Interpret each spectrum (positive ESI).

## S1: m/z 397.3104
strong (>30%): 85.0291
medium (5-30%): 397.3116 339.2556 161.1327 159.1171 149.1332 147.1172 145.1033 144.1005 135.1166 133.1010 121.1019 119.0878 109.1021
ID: Best ion formula, uncertain: C27H41O2+. RT 385 s.
Fragment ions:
  85.0291 = C4H5O2+
  109.1021 = C8H13+
  121.1019 = C9H13+
  133.1010 = C10H13+
  135.1166 = C10H15+
  147.1172 = C11H15+
  149.1332 = C11H17+
  159.1171 = C12H15+
  161.1327 = C12H17+
  397.3116 = C27H41O2+ (precursor)

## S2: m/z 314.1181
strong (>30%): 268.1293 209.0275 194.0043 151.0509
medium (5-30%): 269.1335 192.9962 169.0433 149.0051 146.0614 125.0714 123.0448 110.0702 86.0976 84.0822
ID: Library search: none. Tentative formulas, best first: C13H20N3O4S+ (score 0.15, explains 76%). Small ions: 86.0976 C5H12N+. Possible markers: 86.0976 (leucine or isoleucine immonium). RT 178 s.

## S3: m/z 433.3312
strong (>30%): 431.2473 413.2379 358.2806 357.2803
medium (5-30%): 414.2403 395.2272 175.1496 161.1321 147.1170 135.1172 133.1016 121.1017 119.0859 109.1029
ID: Best ion formula, uncertain: C27H45O4+. RT 362 s.
Candidates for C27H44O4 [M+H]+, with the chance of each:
  0.27 Calcitetrol, C=C1C(=CC=C2CCCC3(C)C2CCC3C(C)CCC(O)C(C)(C)O)CC(O)CC1O
  0.06 C=C1CCC(O)CC1=CC=C1CCCC2(C)C1CCC2C(C)CCC(O)C(C)(O)CO
  0.67 other
Fragment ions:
  119.0859 = C9H11+
  121.1017 = C9H13+
  133.1016 = C10H13+
  135.1172 = C10H15+
  147.1170 = C11H15+
  175.1496 = C13H19+
  357.2803 = C24H37O2+ (C3H8O2 lost)

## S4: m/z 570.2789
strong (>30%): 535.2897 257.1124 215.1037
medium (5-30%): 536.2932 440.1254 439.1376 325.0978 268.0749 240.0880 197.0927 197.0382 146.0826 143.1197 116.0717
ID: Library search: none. No confident formula. Small ions: 146.0826 C6H12NO3+, 116.0717 C5H10NO2+. RT 153 s.

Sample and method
Organism or sample type: Mus musculus
Acquired on: maXis
Preparation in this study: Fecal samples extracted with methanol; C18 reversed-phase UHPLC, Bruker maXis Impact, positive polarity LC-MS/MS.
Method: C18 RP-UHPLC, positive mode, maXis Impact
Extract: methanol
Material: feces
Title: SEED Mouse Fecal
